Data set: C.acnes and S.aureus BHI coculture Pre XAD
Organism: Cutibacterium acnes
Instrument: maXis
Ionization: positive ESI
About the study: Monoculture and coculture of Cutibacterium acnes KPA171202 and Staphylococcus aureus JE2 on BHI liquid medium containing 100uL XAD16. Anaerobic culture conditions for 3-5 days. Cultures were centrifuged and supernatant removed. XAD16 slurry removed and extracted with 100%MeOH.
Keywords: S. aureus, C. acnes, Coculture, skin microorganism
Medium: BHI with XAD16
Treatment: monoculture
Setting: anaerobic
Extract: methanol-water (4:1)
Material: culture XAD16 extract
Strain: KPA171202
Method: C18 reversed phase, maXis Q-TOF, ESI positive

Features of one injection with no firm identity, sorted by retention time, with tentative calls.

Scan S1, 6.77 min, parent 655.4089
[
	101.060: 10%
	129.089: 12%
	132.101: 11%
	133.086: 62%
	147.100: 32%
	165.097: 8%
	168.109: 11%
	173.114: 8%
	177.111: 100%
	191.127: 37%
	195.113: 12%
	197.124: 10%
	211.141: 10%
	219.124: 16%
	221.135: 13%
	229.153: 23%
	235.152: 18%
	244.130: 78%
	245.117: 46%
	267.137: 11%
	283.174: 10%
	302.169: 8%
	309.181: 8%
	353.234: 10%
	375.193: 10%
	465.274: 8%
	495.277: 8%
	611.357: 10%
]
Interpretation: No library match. Formula: undetermined. Fragments with one fitting formula: 133.086 C6H13O3+, 101.060 C5H9O2+. Commonly read as 133.086 (polyethylene glycol unit), though other structures fit.

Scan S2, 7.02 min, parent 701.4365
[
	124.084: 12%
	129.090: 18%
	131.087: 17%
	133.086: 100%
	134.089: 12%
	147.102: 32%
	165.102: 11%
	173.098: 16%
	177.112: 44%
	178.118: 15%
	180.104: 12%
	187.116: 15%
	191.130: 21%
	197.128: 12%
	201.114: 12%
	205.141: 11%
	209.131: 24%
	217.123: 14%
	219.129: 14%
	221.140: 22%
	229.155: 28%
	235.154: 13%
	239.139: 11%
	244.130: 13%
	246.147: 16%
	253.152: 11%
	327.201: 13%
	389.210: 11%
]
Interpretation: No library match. Formula: undetermined. Fragments with one fitting formula: 147.102 C7H15O3+, 133.086 C6H13O3+. Commonly read as 133.086 (polyethylene glycol unit), though other structures fit.

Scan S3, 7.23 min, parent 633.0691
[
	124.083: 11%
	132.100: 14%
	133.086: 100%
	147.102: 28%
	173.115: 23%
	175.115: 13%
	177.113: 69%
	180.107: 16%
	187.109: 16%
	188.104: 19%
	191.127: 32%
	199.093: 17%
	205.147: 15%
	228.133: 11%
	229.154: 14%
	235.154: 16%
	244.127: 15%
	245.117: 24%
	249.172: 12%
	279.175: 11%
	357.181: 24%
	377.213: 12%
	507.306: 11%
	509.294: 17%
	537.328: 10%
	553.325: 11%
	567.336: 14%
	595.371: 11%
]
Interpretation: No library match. Formula: undetermined. Fragments with one fitting formula: 147.102 C7H15O3+.
